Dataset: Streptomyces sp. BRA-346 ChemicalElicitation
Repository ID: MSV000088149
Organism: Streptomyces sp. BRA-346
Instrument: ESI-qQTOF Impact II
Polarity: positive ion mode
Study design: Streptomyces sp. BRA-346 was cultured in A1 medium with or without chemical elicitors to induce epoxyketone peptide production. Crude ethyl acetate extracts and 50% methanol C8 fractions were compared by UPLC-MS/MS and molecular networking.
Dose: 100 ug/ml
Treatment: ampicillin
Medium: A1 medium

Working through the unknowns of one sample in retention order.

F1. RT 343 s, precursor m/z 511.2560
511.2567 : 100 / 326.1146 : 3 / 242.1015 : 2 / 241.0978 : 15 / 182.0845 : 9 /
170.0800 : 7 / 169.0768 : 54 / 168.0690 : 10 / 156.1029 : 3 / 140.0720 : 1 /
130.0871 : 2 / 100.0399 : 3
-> Candidate ion formulas, none certain: C27H35N4O6+ (100% of fragment height).

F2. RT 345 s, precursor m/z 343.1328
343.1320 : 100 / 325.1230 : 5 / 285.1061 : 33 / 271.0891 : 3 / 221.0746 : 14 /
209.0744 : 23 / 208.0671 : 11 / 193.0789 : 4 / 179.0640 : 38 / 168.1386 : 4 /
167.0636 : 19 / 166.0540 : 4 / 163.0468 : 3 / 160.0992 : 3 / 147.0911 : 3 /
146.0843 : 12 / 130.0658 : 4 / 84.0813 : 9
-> Neutral losses: H2O to 325.1230. Fragments with one fitting formula: 130.0658 C9H8N+, 84.0813 C5H10N+. Often a marker: 84.0813 (lysine or pipecolate immonium); isomers are possible.

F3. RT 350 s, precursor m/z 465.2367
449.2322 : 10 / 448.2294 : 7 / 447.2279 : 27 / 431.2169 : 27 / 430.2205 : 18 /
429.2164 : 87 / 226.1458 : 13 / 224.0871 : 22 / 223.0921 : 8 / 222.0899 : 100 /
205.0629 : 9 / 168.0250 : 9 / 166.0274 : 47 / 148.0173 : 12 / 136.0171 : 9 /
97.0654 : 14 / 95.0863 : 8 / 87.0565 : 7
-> Neutral losses: H2O to 447.2279, 2 H2O to 429.2164. Fragments with one fitting formula: 97.0654 C6H9O+, 95.0863 C7H11+, 87.0565 C3H7N2O+.

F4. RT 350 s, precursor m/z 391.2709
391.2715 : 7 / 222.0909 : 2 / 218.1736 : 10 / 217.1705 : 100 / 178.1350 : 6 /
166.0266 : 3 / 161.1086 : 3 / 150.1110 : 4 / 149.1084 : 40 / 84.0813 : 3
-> Fragments with one fitting formula: 149.1084 C9H13N2+. Candidate ion formulas, none certain: C21H35N4O3+ (83% of fragment height).

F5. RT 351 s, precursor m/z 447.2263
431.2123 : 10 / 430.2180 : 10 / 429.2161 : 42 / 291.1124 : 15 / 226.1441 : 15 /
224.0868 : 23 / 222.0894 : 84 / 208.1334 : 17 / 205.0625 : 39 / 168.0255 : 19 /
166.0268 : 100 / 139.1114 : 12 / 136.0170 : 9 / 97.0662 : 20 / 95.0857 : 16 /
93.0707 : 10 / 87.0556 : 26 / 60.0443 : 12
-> Neutral losses: H2O to 429.2161. Fragments with one fitting formula: 95.0857 C7H11+, 93.0707 C7H9+, 87.0556 C3H7N2O+, 60.0443 C2H6NO+.

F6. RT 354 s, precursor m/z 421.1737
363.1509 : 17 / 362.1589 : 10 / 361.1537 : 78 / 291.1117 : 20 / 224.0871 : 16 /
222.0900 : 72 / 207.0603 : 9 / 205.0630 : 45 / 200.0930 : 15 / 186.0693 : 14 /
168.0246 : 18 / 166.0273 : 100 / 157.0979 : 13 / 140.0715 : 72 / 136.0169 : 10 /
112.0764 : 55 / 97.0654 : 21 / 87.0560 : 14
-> Neutral losses: C2H4O2 to 361.1537. Fragments with one fitting formula: 157.0979 C7H13N2O2+, 140.0715 C7H10NO2+, 112.0764 C6H10NO+, 97.0654 C6H9O+, 87.0560 C3H7N2O+.

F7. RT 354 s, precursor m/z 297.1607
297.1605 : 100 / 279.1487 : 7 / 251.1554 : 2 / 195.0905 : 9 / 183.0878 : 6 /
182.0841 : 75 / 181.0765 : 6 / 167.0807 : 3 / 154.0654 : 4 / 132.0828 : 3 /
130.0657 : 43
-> Likely formula C18H20N2O2 ([M+H]+, ion C18H21N2O2+). Estimated probability 0.86.
Structure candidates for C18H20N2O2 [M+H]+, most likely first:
  O=C(O)CCCCCCc1nccc2c1[nH]c1ccccc12 (in silico) (0.14)
  CC1(C)COC(Cc2nccc3c2[nH]c2ccccc23)OC1 (0.10)
  something else (0.76)
Peaks:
  297.1605 precursor
  182.0841 C12H10N2+•
  181.0765 C12H9N2+
  154.0654 C11H8N+
  130.0657 C9H8N+

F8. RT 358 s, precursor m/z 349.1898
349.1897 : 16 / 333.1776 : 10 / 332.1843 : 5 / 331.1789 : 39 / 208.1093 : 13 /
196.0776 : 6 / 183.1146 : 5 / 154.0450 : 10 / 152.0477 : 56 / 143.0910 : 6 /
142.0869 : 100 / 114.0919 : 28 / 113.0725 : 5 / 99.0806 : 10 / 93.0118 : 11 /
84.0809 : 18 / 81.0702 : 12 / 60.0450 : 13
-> Fragments with one fitting formula: 142.0869 C7H12NO2+, 114.0919 C6H12NO+, 84.0809 C5H10N+, 81.0702 C6H9+, 60.0450 C2H6NO+. Often a marker: 84.0809 (lysine or pipecolate immonium); isomers are possible.

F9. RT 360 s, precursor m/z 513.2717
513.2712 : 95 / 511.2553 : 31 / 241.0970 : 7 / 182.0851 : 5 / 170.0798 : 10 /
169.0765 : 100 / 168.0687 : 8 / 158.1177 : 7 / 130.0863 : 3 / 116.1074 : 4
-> Candidate ion formulas, none certain: C27H37N4O6+ (100% of fragment height).

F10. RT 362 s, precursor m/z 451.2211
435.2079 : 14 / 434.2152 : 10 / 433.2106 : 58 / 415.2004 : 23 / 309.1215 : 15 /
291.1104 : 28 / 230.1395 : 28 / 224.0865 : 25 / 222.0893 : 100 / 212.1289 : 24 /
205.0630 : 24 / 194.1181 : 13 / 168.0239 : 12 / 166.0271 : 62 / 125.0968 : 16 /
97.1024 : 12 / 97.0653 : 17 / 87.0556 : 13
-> Neutral losses: H2O to 433.2106, 2 H2O to 415.2004. Fragments with one fitting formula: 125.0968 C8H13O+, 97.1024 C7H13+, 97.0653 C6H9O+, 87.0556 C3H7N2O+.

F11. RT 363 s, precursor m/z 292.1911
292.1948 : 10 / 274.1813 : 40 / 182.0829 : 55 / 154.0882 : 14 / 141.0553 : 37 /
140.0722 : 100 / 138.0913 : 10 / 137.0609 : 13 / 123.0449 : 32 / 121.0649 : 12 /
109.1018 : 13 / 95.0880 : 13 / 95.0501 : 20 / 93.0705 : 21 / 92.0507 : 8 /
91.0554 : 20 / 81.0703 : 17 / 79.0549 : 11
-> Best ion formula, uncertain: C17H26NO3+. Estimated probability 0.83.
Structure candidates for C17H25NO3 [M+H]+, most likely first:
  CC=CC(C)=CC(C)C(=O)CCCC1CC(=O)NC(=O)C1 (in silico) (0.12)
  something else (0.88)
Peaks:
  292.1948 precursor
  274.1813 C17H24NO2+
  182.0829 C9H12NO3+
  141.0553 C7H9O3+
  140.0722 C7H10NO2+
  138.0913 C8H12NO+
  137.0609 C8H9O2+
  123.0449 C7H7O2+
  121.0649 C8H9O+
  109.1018 C8H13+
  95.0501 C6H7O+
  93.0705 C7H9+
  92.0507 C6H6N+
  91.0554 C7H7+
  81.0703 C6H9+
  79.0549 C6H7+

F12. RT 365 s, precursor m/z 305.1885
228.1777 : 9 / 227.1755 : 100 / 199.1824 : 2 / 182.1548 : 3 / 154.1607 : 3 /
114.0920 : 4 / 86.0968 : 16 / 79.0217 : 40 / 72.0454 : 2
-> Fragments with one fitting formula: 86.0968 C5H12N+. Often a marker: 86.0968 (leucine or isoleucine immonium); isomers are possible. Candidate ion formulas, none certain: C14H29N2O3S+ (78% of fragment height).

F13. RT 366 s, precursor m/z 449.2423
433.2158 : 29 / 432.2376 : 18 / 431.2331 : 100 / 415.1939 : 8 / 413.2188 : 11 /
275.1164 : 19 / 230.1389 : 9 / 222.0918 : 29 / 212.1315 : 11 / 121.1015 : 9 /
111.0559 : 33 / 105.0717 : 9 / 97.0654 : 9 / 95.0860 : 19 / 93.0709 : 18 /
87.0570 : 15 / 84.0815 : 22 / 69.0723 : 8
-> Neutral losses: H2O to 431.2331. Fragments with one fitting formula: 121.1015 C9H13+, 111.0559 C5H7N2O+, 97.0654 C6H9O+, 95.0860 C7H11+, 93.0709 C7H9+, 84.0815 C5H10N+. Often a marker: 84.0815 (lysine or pipecolate immonium); isomers are possible. Candidate ion formulas, none certain: C27H33N2O4+ (72% of fragment height).

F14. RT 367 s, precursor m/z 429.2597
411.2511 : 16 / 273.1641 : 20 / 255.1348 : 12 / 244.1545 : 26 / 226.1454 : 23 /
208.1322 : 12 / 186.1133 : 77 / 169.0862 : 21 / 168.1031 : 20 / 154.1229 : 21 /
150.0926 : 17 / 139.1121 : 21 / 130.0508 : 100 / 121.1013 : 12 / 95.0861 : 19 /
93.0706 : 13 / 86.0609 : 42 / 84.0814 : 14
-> Best ion formula, uncertain: C21H37N2O7+. Estimated probability 0.71.
Peaks:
  411.2511 C21H35N2O6+
  255.1348 C12H19N2O4+
  244.1545 C12H22NO4+
  226.1454 C12H20NO3+
  186.1133 C9H16NO3+
  169.0862 C9H13O3+
  168.1031 C9H14NO2+
  154.1229 C9H16NO+
  150.0926 C9H12NO+
  139.1121 C9H15O+
  130.0508 C5H8NO3+
  121.1013 C9H13+
  95.0861 C7H11+
  93.0706 C7H9+
  86.0609 C4H8NO+
  84.0814 C5H10N+

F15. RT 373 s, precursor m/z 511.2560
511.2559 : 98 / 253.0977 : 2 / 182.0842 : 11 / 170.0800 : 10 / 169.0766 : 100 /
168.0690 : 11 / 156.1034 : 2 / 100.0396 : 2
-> Candidate ion formulas, none certain: C27H35N4O6+ (100% of fragment height).

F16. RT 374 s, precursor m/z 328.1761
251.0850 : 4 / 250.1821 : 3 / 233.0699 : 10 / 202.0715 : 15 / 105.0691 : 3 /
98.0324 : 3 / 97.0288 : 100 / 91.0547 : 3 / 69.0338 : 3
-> Candidate ion formulas, none certain: C16H26NO6+ (61% of fragment height). If C16H26NO6+: main product ions: 202.0715 C8H12NO5+, 97.0288 C5H5O2+.

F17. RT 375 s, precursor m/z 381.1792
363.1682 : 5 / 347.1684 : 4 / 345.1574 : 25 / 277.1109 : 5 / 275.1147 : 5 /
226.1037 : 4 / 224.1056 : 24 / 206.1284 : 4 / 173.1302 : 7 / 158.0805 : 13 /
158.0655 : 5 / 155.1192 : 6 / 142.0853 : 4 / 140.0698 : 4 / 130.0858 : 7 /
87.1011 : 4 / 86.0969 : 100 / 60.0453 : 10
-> Fragments with one fitting formula: 155.1192 C8H15N2O+, 86.0969 C5H12N+, 60.0453 C2H6NO+. Often a marker: 86.0969 (leucine or isoleucine immonium); isomers are possible.

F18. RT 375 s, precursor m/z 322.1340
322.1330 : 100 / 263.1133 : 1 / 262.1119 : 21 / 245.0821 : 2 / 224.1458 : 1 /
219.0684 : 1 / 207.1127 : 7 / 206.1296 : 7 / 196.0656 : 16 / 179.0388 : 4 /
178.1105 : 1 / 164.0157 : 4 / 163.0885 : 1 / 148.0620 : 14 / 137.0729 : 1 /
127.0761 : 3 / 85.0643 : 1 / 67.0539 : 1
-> Fragments with one fitting formula: 127.0761 C7H11O2+.

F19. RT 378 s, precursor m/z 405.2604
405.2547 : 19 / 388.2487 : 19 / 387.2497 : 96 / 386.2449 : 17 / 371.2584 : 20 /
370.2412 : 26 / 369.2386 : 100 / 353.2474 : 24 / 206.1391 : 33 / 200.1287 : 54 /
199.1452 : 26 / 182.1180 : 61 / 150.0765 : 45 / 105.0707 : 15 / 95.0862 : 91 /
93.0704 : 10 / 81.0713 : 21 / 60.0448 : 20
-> Best ion formula, uncertain: C19H37N2O7+. Estimated probability 0.70.
Peaks:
  387.2497 C19H35N2O6+
  386.2449 C19H34N2O6+•
  369.2386 C19H33N2O5+
  206.1391 C9H20NO4+
  200.1287 C10H18NO3+
  199.1452 C10H19N2O2+
  182.1180 C10H16NO2+
  150.0765 C5H12NO4+
  105.0707 C8H9+
  95.0862 C7H11+
  93.0704 C7H9+
  60.0448 C2H6NO+

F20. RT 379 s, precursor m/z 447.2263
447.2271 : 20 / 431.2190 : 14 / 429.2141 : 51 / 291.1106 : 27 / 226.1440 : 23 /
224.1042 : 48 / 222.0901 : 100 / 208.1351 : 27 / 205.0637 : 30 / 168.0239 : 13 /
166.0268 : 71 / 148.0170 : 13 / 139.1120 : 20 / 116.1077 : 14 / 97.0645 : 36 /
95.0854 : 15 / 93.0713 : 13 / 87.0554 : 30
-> Fragments with one fitting formula: 116.1077 C6H14NO+, 95.0854 C7H11+, 87.0554 C3H7N2O+. Candidate ion formulas, none certain: C22H31N4O6+ (86% of fragment height).

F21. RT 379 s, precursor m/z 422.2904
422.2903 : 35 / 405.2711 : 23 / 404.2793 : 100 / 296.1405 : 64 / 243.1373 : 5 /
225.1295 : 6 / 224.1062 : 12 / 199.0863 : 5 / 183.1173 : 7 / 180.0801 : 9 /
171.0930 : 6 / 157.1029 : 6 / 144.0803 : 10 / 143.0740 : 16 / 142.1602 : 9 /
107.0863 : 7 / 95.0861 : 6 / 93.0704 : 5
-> Candidate ion formulas, none certain: C24H40NO5+ (55% of fragment height). If right, neutral C24H39NO5, [M+H]+. If C24H40NO5+: main product ions: 404.2793 C24H38NO4+, 225.1295 C16H17O+, 183.1173 C14H15+, 157.1029 C12H13+, 142.1602 C9H20N+, 107.0863 C8H11+, 95.0861 C7H11+, 93.0704 C7H9+.

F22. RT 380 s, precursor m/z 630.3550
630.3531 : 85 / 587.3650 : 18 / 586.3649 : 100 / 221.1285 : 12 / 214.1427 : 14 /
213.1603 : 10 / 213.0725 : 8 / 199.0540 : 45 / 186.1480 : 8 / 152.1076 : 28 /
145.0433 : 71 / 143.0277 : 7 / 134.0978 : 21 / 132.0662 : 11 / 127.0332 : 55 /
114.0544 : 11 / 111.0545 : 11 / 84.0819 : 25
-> Neutral losses: CO2 to 586.3649. Fragments with one fitting formula: 134.0978 C9H12N+, 132.0662 C5H10NO3+, 84.0819 C5H10N+. Often a marker: 84.0819 (lysine or pipecolate immonium); isomers are possible.

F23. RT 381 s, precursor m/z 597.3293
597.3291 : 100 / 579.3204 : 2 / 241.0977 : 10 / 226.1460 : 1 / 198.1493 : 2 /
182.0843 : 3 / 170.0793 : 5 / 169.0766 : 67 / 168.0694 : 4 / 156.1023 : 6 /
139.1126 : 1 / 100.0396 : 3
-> Candidate ion formulas, none certain: C32H45N4O7+ (93% of fragment height).

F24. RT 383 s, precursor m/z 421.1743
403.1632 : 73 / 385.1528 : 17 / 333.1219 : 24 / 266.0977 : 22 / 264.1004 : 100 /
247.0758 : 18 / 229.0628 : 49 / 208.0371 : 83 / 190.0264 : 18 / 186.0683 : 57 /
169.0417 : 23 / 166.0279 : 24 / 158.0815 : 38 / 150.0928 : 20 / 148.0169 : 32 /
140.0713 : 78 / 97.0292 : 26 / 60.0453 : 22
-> Neutral losses: 2 H2O to 385.1528. Fragments with one fitting formula: 150.0928 C9H12NO+, 140.0713 C7H10NO2+, 97.0292 C5H5O2+, 60.0453 C2H6NO+. Candidate ion formulas, none certain: C22H26N2NaO5+ (96% of fragment height).

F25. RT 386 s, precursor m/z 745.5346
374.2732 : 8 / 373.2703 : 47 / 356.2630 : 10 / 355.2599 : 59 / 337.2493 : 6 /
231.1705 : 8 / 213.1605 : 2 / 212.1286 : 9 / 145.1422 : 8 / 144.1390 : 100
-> Fragments with one fitting formula: 144.1390 C8H18NO+. Candidate ion formulas, none certain: C43H73N2O8+ (87% of fragment height).
